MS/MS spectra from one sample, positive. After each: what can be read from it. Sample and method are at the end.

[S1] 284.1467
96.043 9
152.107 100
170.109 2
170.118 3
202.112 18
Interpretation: Mass differences fit C5H8O4 to 152.107. Tentative formulas, best first: C14H22NO5+ (67% of fragment height). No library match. Retention time: 14.6 min.

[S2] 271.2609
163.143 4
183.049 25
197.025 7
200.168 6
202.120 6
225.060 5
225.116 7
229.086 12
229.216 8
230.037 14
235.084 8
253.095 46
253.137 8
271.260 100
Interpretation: Mass differences fit C3H6 to 229.216. Formula: undetermined. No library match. Retention time: 14.7 min.

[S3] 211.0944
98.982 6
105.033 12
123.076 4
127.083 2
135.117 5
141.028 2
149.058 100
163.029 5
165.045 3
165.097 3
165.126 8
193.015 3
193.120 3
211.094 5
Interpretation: The ion is C11H15O4+. A better scan would help confirm this. Retention time: 14.7 min.

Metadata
Organism: Aspergillus sydowii
Instrument: TripleTOF 5600
This injection: method: TripleTOF 5600+ positive, Phenyl-Hexyl nanoLC; strain: EXF-12860; time: 4 days; material: culture supernatant; treatment: 5.13 M NaCl
Study: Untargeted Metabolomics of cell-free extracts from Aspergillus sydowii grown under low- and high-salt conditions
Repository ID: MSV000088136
